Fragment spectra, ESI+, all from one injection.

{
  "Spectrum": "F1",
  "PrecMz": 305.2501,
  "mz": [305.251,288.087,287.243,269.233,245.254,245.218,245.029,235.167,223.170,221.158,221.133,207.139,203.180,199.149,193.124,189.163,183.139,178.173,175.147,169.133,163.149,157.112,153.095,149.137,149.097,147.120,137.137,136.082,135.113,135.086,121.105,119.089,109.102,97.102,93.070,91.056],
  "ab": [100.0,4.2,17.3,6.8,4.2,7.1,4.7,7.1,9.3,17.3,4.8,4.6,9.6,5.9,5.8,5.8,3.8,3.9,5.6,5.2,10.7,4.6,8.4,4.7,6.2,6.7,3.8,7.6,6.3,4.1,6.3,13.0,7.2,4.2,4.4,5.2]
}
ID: Composition C20H33O2+; not identified further. RT = 393 s

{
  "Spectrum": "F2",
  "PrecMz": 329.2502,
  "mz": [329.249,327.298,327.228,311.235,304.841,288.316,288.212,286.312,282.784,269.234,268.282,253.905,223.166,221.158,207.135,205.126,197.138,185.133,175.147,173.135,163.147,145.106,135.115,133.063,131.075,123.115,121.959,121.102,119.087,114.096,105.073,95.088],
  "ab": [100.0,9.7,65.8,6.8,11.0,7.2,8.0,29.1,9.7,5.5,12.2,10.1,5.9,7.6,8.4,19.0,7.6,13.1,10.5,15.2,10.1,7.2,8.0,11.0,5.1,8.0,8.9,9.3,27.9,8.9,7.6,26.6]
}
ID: Composition C22H33O2+; not identified further. This scan alone may not settle the call. RT = 394 s

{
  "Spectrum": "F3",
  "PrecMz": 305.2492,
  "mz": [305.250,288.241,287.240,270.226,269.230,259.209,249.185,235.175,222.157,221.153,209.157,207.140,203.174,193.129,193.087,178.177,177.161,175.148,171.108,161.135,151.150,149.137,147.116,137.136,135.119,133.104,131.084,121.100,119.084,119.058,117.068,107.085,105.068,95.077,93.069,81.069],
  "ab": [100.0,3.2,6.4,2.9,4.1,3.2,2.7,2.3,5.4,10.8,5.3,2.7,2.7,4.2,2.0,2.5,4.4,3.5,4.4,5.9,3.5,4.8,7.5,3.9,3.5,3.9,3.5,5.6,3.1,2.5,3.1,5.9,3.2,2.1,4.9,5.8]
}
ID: Composition C20H33O2+; not identified further. RT = 394 s

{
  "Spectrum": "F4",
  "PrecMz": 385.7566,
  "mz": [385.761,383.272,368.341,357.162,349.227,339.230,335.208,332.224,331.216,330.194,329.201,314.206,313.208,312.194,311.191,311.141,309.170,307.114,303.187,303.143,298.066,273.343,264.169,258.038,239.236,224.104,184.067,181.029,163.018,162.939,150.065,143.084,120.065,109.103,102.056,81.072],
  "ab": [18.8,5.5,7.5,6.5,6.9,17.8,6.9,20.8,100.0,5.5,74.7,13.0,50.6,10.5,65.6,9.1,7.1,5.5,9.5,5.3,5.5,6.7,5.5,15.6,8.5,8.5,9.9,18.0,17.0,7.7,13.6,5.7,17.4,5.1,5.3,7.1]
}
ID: Fragments with one fitting formula: 109.103 C8H13+, 102.056 C4H8NO2+, 81.072 C6H9+. RT = 398 s

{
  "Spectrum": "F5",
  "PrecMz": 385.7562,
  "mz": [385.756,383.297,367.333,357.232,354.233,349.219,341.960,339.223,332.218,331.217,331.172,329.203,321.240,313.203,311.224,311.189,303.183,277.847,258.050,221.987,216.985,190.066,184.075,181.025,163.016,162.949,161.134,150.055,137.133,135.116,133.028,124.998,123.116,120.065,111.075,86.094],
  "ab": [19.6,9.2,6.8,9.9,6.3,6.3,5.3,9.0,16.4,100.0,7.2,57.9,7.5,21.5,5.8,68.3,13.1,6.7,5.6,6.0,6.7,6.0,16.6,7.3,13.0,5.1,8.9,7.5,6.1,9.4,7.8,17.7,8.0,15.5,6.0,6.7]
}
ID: Fragments with one fitting formula: 161.134 C12H17+, 120.065 C4H10NO3+. RT = 399 s

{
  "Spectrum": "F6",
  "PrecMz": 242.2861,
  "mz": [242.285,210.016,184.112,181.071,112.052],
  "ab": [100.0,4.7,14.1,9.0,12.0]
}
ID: Best ion formula, uncertain: C16H36N+. This scan alone may not settle the call. RT = 399 s

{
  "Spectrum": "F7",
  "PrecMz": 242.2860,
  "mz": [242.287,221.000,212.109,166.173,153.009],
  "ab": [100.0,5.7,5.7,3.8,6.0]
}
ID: Best ion formula, uncertain: C16H36N+. RT = 401 s

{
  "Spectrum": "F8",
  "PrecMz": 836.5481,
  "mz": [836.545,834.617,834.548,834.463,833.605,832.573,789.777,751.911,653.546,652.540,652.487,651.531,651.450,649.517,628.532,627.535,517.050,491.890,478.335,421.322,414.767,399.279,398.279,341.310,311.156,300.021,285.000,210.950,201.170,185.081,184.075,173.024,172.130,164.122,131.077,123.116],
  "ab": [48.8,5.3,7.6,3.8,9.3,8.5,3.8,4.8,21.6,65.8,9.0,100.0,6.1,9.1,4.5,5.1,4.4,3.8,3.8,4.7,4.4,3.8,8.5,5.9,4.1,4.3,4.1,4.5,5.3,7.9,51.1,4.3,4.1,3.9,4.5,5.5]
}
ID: Ion C46H79NO10P+, likely [M+H]+ of C46H78NO10P; structure open. Likely class: Glycerophospholipids. RT = 404 s.
Annotated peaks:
- 341.310: C21H41O3+
- 836.545: C46H79NO10P+ precursor

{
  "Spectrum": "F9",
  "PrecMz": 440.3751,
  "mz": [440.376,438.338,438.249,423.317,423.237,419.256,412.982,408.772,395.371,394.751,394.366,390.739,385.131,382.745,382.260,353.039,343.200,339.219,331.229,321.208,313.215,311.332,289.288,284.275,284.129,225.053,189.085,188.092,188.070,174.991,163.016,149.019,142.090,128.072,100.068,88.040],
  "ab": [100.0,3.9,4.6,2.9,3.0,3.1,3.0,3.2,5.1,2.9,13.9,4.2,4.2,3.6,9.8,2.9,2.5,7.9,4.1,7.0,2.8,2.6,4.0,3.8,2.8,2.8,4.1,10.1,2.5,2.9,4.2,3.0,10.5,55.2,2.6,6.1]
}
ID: Best ion formula, uncertain: C26H50NO4+. RT = 405 s.
Annotated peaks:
- 88.040: C3H6NO2+
- 128.072: C6H10NO2+
- 188.092: C8H14NO4+
- 311.332: C21H43O+
- 440.376: C26H50NO4+ precursor

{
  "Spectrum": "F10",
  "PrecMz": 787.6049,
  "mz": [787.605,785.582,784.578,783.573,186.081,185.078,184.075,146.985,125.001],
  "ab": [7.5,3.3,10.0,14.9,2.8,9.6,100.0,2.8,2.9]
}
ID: Best ion formula, uncertain: C44H85NO8P+. Likely class: Glycerophospholipids. The selected precursor is its M+1 isotope peak. RT = 405 s

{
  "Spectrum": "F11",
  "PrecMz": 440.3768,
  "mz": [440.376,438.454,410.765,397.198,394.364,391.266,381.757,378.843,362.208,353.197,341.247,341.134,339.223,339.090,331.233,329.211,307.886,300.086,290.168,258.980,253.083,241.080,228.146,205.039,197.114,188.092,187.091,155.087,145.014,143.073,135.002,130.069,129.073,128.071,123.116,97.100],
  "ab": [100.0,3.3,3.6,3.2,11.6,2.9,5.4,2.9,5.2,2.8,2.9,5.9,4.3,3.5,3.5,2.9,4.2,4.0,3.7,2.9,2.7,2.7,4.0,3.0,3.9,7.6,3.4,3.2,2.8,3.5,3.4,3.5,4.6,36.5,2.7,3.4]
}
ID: Best ion formula, uncertain: C26H50NO4+. This scan alone may not settle the call. RT = 406 s

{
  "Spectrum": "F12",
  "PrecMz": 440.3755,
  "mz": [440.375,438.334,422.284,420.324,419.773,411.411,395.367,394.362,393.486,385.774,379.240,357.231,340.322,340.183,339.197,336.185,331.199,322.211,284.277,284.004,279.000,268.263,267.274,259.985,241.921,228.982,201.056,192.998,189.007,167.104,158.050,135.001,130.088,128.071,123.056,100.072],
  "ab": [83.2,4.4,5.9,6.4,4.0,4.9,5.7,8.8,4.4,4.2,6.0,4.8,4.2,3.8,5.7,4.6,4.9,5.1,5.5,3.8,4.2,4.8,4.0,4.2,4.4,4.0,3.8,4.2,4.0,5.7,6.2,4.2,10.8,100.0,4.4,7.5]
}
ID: Best ion formula, uncertain: C26H50NO4+. This scan alone may not settle the call. RT = 407 s.
Annotated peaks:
- 128.071: C6H10NO2+
- 130.088: C6H12NO2+
- 268.263: C17H34NO+
- 340.322: C21H42NO2+
- 440.375: C26H50NO4+ precursor

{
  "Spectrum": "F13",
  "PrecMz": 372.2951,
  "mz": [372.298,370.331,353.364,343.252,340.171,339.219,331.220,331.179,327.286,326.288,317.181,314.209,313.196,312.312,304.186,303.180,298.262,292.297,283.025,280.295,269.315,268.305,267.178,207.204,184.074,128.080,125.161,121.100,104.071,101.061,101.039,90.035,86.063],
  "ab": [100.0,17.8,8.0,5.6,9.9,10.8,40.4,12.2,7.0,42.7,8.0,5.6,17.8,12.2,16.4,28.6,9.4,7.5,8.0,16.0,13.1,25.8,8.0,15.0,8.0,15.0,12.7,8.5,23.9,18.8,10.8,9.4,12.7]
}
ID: Fragments with one fitting formula: 104.071 C4H10NO2+, 101.039 C8H5+, 90.035 C6H4N+. RT = 416 s

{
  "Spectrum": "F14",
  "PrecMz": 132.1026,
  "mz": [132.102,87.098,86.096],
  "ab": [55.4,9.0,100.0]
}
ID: Tentatively Leucine, CC(C)CC(N)C(=O)O or a related isomer (C6H13NO2, [M+H]+). Likely class: Carboxylic acids and derivatives. RT = 418 s.
Annotated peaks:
- 86.096: C5H12N+ (CH2O2 lost)
- 132.102: C6H14NO2+ precursor
Candidates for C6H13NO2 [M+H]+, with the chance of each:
- 0.50 Leucine, CC(C)CC(N)C(=O)O
- 0.08 Isoleucine, CCC(C)C(N)C(=O)O
- 0.42 something else

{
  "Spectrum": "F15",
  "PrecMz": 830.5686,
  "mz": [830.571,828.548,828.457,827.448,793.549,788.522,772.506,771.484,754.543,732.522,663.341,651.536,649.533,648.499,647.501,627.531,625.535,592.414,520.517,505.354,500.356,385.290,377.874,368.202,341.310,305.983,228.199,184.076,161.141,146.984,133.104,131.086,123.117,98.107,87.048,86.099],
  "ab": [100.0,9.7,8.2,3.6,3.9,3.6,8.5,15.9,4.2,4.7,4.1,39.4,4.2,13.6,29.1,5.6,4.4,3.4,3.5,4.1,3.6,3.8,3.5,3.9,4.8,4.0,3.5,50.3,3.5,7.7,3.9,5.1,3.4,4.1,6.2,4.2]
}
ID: Best ion formula, uncertain: C48H81NO8P+. RT = 427 s.
Annotated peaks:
- 123.117: C9H15+
- 131.086: C10H11+
- 133.104: C10H13+
- 146.984: C4H4O4P+
- 228.199: C13H26NO2+
- 500.356: C27H51NO5P+
- 592.414: C34H59NO5P+
- 754.543: C42H77NO8P+ (C6H4 lost)
- 788.522: C45H75NO8P+ (C3H6 lost)
- 830.571: C48H81NO8P+ precursor

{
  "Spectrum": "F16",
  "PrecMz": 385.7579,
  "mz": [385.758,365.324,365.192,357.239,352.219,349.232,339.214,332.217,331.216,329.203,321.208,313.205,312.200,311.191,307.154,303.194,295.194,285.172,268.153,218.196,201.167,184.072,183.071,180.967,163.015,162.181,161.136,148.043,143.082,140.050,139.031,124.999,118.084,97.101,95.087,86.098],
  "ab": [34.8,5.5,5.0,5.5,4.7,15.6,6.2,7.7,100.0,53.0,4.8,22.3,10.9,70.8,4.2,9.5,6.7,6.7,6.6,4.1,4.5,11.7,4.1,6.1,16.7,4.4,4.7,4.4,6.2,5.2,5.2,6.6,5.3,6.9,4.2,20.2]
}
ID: Fragments with one fitting formula: 97.101 C7H13+, 86.098 C5H12N+. RT = 430 s

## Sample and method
Sample origin: Mus musculus
Acquired on: Bruker impact HD (Q-TOF)
Run details: material: fetal brain; time: embryonic day 17.5
Title: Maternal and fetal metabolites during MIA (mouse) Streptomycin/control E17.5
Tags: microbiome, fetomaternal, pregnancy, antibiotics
